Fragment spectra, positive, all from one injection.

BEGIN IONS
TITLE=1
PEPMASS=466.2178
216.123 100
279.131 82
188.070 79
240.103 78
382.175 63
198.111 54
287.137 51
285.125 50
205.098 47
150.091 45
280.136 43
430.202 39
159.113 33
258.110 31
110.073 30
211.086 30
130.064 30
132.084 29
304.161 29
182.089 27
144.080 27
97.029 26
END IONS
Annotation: Tentative composition C22H32N3O8+. Confidence 0.54. RT = 2.8 min.
Annotated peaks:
97.029: C5H5O2+
144.080: C10H10N+
150.091: C9H12NO+
159.113: C7H15N2O2+
188.070: C11H10NO2+
198.111: C10H16NO3+
211.086: C13H11N2O+
216.123: C10H18NO4+
258.110: C12H18O6+•
285.125: C19H15N3+•
287.137: C16H19N2O3+
382.175: C21H24N3O4+

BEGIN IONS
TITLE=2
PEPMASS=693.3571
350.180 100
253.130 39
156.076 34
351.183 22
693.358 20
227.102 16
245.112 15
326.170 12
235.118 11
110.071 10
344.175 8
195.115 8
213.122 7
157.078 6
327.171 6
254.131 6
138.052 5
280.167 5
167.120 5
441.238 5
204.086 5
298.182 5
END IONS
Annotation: Likely formula C31H48N8O10 ([M+H]+, ion C31H49N8O10+). Confidence 0.77. RT = 2.6 min.
Annotated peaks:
110.071: C5H8N3+
156.076: C6H10N3O2+
204.086: C8H14NO5+
227.102: C10H15N2O4+
245.112: C10H17N2O5+
253.130: C11H17N4O3+
298.182: C8H24N7O5+
693.358: C31H49N8O10+ precursor
Ranked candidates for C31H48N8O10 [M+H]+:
CC(=O)NC(C(=O)NC(C(=O)NC(C(=O)N1CCCC1C(=O)N1CCCC1C(=O)NC(Cc1cnc[nH]1)C(=O)O)C(C)C)C(C)O)C(C)O (in silico): 0.19
none of these: 0.81

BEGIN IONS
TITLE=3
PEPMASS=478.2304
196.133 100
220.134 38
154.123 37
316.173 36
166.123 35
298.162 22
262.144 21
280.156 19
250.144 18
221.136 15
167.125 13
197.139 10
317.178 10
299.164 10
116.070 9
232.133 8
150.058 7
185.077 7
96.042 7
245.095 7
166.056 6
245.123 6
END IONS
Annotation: Tentative composition C21H36NO11+. This scan alone may not settle the call. Confidence 0.77. RT = 2.7 min.
Annotated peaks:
116.070: C5H10NO2+
166.123: C10H16NO+
196.133: C11H18NO2+
220.134: C13H18NO2+
232.133: C14H18NO2+
245.095: C18H13O+
250.144: C14H20NO3+
262.144: C15H20NO3+
316.173: C15H26NO6+
Ranked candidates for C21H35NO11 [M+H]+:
O=C1CC2(CCCCC2)CN1CC1(O)OC(CO)C(OC2OC(CO)C(O)C(O)C2O)C1O: 0.11
O=C1CC2(CCCCC2)CN1CC1(O)OCC(O)C(OC2OC(CO)C(O)C(O)C2O)C1O: 0.07
O=C1CC2(CCCCC2)CN1C1OC(CO)C(OC2OC(CO)C(O)C(O)C2O)C(O)C1O: 0.05
none of these: 0.77

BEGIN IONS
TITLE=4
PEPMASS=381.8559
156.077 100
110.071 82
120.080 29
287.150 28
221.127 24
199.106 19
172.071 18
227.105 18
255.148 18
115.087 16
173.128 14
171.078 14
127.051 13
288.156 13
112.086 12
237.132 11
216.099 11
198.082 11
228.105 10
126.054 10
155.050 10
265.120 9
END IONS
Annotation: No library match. No confident formula. Low-mass fragments fit 120.080 C8H10N+, 112.086 C5H10N3+, 110.071 C5H8N3+. RT = 2.8 min

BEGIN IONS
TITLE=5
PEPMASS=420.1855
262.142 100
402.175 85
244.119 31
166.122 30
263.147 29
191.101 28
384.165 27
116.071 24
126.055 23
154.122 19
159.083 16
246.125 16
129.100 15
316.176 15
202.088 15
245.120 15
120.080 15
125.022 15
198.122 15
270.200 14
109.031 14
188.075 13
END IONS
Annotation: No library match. No confident formula. Neutral losses: H2O to 402.175, 2 H2O to 384.165. Low-mass fragments fit 126.055 C6H8NO2+, 120.080 C8H10N+. RT = 2.8 min

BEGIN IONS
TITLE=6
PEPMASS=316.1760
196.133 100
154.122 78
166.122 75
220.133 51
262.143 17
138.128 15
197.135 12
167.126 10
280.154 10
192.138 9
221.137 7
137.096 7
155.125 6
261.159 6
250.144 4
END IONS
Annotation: Likely formula C15H25NO6 ([M+H]+, ion C15H26NO6+). Confidence 0.85. RT = 2.9 min.
Annotated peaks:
137.096: C9H13O+
138.128: C9H16N+
154.122: C9H16NO+
166.122: C10H16NO+
192.138: C12H18NO+
196.133: C11H18NO2+
220.133: C13H18NO2+
250.144: C14H20NO3+
262.143: C15H20NO3+
280.154: C15H22NO4+

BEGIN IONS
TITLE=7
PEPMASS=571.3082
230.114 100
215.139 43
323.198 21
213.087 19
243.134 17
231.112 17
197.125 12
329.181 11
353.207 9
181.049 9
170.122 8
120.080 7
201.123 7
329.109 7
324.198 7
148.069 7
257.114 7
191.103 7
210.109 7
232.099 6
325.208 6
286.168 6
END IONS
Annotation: Likely formula C25H42N6O9 ([M+H]+, ion C25H43N6O9+). This scan alone may not settle the call. Confidence 0.90. RT = 2.7 min.
Annotated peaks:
120.080: C8H10N+
181.049: C9H9O4+
197.125: C5H17N4O4+
201.123: C9H17N2O3+
215.139: C10H19N2O3+
231.112: C13H15N2O2+
325.208: C12H29N4O6+
329.109: C12H17N4O7+
353.207: C18H29N2O5+
Ranked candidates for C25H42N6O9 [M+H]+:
CCC(C)C(NC(=O)C(N)CCC(=O)O)C(=O)NC(C(=O)N1CCCC1C(=O)NC(CC(N)=O)C(=O)O)C(C)C: 0.44
none of these: 0.56

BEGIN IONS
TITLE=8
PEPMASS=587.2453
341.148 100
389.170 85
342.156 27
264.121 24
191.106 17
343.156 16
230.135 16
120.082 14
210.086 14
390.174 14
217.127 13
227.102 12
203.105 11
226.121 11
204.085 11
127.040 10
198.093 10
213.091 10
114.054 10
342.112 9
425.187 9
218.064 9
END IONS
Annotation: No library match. No confident formula. Low-mass fragments fit 114.054 C5H8NO2+. RT = 2.7 min

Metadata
Listed for the study as a whole: Homo sapiens, Rattus norvegicus
MS platform: maXis
Preparation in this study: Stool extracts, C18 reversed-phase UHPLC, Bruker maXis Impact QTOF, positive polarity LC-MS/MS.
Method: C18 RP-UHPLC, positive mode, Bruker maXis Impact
Material: stool
Project: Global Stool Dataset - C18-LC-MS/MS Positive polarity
